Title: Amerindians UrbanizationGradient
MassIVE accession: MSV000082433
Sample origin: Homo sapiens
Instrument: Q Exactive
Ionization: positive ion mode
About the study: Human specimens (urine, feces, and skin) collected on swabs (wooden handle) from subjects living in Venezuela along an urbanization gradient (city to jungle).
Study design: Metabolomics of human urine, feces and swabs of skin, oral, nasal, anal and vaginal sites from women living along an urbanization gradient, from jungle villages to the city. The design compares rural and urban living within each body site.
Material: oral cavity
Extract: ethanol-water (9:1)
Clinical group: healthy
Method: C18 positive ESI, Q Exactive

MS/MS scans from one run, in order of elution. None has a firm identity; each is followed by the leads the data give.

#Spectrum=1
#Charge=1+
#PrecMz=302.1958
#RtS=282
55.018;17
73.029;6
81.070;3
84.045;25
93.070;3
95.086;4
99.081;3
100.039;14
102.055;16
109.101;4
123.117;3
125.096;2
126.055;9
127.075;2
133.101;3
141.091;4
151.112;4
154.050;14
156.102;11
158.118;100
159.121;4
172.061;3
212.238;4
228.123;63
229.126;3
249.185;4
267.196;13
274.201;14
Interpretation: Ion C15H28NO5+, likely [M+H]+ of C15H27NO5; structure open. (p = 0.85).
Peak formulas, by exact mass: m/z 274.201 C14H28NO4+ (CO lost); m/z 228.123 C11H18NO4+ (C4H10O lost); m/z 158.118 C8H16NO2+ (C7H12O3 lost); m/z 156.102 C8H14NO2+ (C7H14O3 lost); m/z 154.050 C7H8NO3+ (C8H20O2 lost); m/z 126.055 C6H8NO2+ (C9H20O3 lost); m/z 109.101 C8H13+ (C7H15NO5 lost); m/z 102.055 C4H8NO2+; m/z 100.039 C4H6NO2+; m/z 95.086 C7H11+; m/z 84.045 C4H6NO+; m/z 73.029 C3H5O2+; m/z 55.018 C3H3O+

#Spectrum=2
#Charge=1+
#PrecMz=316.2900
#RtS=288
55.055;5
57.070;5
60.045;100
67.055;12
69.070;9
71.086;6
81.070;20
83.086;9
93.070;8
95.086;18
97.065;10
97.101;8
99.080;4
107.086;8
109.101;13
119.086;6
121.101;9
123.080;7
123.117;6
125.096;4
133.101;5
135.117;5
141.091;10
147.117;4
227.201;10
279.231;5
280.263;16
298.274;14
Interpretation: Small ions: 109.101 C8H13+, 107.086 C8H11+, 97.101 C7H13+, 97.065 C6H9O+, 95.086 C7H11+, 93.070 C7H9+, 83.086 C6H11+, 81.070 C6H9+, 71.086 C5H11+, 69.070 C5H9+, 67.055 C5H7+, 60.045 C2H6NO+, 55.055 C4H7+.

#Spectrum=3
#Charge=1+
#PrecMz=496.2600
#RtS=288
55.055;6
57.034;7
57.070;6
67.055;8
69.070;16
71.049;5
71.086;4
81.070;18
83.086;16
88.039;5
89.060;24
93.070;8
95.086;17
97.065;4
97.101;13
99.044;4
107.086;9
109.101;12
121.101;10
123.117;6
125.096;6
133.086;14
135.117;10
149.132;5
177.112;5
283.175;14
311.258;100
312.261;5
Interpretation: Small ions: 135.117 C10H15+, 133.086 C6H13O3+, 125.096 C8H13O+, 123.117 C9H15+, 109.101 C8H13+, 107.086 C8H11+, 97.101 C7H13+, 95.086 C7H11+, 93.070 C7H9+, 89.060 C4H9O2+, 83.086 C6H11+, 81.070 C6H9+, 71.049 C4H7O+, 69.070 C5H9+, 67.055 C5H7+, 57.070 C4H9+, 57.034 C3H5O+, 55.055 C4H7+. Often a marker: 89.060 (polyethylene glycol unit); isomers are possible.

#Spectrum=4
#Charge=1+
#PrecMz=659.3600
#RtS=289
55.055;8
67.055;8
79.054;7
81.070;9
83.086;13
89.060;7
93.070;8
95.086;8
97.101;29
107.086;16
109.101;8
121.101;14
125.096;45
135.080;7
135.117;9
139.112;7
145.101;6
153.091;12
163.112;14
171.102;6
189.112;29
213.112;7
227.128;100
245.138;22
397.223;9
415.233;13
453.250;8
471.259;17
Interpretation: Small ions: 171.102 C9H15O3+, 163.112 C11H15O+, 145.101 C11H13+, 139.112 C9H15O+, 135.117 C10H15+, 135.080 C9H11O+, 125.096 C8H13O+, 109.101 C8H13+, 107.086 C8H11+, 97.101 C7H13+, 95.086 C7H11+, 93.070 C7H9+, 89.060 C4H9O2+, 83.086 C6H11+, 81.070 C6H9+, 79.054 C6H7+, 67.055 C5H7+, 55.055 C4H7+. Candidate ion formulas, none certain: C40H51O8+ (score 0.09, explains 95%).

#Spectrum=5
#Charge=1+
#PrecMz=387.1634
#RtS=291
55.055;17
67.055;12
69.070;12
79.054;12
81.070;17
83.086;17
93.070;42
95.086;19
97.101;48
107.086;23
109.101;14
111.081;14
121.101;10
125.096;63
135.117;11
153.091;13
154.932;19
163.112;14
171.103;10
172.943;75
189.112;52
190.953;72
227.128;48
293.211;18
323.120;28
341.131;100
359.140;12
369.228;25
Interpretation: Small ions: 163.112 C11H15O+, 135.117 C10H15+, 125.096 C8H13O+, 111.081 C7H11O+, 109.101 C8H13+, 107.086 C8H11+, 97.101 C7H13+, 95.086 C7H11+, 93.070 C7H9+, 83.086 C6H11+, 81.070 C6H9+, 79.054 C6H7+, 69.070 C5H9+, 67.055 C5H7+, 55.055 C4H7+.

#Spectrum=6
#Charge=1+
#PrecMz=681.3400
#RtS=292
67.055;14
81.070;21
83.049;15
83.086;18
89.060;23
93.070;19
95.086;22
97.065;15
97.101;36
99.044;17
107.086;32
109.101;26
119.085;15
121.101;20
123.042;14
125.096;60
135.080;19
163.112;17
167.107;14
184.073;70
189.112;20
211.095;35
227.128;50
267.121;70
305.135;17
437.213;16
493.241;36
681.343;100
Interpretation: Small ions: 163.112 C11H15O+, 125.096 C8H13O+, 119.085 C9H11+, 109.101 C8H13+, 107.086 C8H11+, 99.044 C5H7O2+, 97.101 C7H13+, 97.065 C6H9O+, 95.086 C7H11+, 93.070 C7H9+, 89.060 C4H9O2+, 83.086 C6H11+, 83.049 C5H7O+, 81.070 C6H9+, 67.055 C5H7+. Often a marker: 89.060 (polyethylene glycol unit); isomers are possible. Candidate ion formulas, none certain: C40H50NaO8+ (score 0.10, explains 94%).

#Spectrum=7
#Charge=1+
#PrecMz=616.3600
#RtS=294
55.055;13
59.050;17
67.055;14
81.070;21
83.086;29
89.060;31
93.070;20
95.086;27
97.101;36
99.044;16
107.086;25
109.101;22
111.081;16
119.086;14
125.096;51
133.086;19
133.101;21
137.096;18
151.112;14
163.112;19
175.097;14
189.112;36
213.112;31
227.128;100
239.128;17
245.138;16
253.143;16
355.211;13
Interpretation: Small ions: 163.112 C11H15O+, 151.112 C10H15O+, 137.096 C9H13O+, 133.101 C10H13+, 133.086 C6H13O3+, 125.096 C8H13O+, 119.086 C9H11+, 111.081 C7H11O+, 109.101 C8H13+, 107.086 C8H11+, 99.044 C5H7O2+, 97.101 C7H13+, 95.086 C7H11+, 93.070 C7H9+, 89.060 C4H9O2+, 83.086 C6H11+, 81.070 C6H9+, 67.055 C5H7+, 59.050 C3H7O+, 55.055 C4H7+. Often a marker: 133.086 (polyethylene glycol unit), 89.060 (polyethylene glycol unit); isomers are possible. Candidate ion formulas, none certain: C31H55NO9P+ (score 0.39, explains 100%); C33H50N3O8+ (score 0.26, explains 100%).

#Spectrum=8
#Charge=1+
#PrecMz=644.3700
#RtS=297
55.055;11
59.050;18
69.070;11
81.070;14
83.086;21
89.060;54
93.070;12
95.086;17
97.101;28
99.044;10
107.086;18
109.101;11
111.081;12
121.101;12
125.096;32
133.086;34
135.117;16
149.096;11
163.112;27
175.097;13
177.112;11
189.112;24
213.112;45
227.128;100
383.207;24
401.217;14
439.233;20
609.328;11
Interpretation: Small ions: 163.112 C11H15O+, 149.096 C10H13O+, 135.117 C10H15+, 133.086 C6H13O3+, 125.096 C8H13O+, 111.081 C7H11O+, 109.101 C8H13+, 107.086 C8H11+, 99.044 C5H7O2+, 97.101 C7H13+, 95.086 C7H11+, 93.070 C7H9+, 89.060 C4H9O2+, 83.086 C6H11+, 81.070 C6H9+, 69.070 C5H9+, 59.050 C3H7O+, 55.055 C4H7+. Often a marker: 133.086 (polyethylene glycol unit), 89.060 (polyethylene glycol unit); isomers are possible. Candidate ion formulas, none certain: C29H60NO10P2+ (score 0.29, explains 100%).
